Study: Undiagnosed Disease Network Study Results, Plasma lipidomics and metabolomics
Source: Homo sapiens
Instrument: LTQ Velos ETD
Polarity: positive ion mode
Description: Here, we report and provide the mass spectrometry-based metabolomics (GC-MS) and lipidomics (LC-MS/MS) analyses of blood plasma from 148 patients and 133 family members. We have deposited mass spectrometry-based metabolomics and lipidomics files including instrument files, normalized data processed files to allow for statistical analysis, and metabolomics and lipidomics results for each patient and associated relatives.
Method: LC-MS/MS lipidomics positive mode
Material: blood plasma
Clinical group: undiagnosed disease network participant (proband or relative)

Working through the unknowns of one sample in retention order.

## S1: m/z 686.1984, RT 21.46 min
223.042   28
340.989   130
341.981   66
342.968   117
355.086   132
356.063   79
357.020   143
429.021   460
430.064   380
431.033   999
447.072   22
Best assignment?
Likely siloxane background ion. A better scan would help confirm this. (p = 0.93)

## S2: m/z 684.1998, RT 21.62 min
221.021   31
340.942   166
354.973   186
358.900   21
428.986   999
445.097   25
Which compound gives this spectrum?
Likely siloxane background ion. A better scan would help confirm this. (p = 0.93)

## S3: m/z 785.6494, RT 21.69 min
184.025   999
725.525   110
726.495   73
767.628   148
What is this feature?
Tentative composition C45H90N2O6P+. A better scan would help confirm this.

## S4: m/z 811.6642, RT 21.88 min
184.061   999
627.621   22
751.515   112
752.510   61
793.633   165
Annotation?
Probably SM 42:3;O2, C47H91N2O6P, as [M+H]+. A better scan would help confirm this. (p = 0.70)

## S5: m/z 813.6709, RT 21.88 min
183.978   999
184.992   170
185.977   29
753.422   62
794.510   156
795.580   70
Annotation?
Tentative composition C47H92N2O6P+. The selected precursor is its M+2 isotope peak.

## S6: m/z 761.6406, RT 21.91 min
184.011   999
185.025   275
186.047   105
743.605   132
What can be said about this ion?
Tentative composition C43H88N2O6P+. The selected precursor is its M+2 isotope peak.

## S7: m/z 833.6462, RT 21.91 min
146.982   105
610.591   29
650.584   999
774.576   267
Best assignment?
Main product ions: 774.576 C44H82NNaO6P+, 146.982 C2H5NaO4P+. Probably SM 42:3;O2, C47H91N2O6P, as [M+Na]+. (p = 0.82)

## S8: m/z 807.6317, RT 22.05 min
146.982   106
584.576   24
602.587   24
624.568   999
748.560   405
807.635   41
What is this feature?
Fragment formulas: 748.560 C42H80NNaO6P+, 146.982 C2H5NaO4P+. A weak lead: SM 40:2;O2, C45H89N2O6P, [M+Na]+. (p = 0.51)

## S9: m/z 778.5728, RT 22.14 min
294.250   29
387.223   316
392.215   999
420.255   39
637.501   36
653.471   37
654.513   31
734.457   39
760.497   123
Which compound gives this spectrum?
The ion is C45H81NO7P+. A better scan would help confirm this.

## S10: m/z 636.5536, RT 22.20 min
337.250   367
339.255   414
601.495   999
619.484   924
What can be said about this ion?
Tentative composition C39H74NO5+. A better scan would help confirm this. Some main peaks are unassigned, so the spectrum may be mixed.

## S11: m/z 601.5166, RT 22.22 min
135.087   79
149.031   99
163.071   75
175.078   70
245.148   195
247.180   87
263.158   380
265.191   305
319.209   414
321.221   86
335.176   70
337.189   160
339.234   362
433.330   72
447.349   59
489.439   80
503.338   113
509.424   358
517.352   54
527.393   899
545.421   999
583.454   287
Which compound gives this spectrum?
Tentative composition C39H69O4+. A better scan would help confirm this. Some main peaks are unassigned, so the spectrum may be mixed.

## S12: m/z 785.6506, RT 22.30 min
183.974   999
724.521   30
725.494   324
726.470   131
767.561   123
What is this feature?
Tentative composition C45H90N2O6P+.

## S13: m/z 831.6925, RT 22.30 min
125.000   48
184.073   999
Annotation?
Ion C47H96N2O7P+, likely [M+H]+ of C47H95N2O7P; structure open. (p = 0.85)

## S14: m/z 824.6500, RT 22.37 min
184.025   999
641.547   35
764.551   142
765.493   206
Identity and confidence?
Tentative composition C48H91NO7P+.

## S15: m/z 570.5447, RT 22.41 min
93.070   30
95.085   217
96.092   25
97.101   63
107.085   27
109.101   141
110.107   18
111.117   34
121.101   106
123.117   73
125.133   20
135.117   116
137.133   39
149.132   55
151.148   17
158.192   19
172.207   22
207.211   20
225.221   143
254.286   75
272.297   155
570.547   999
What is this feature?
Tentative composition C35H72NO4+. A better scan would help confirm this. (p = 0.62)
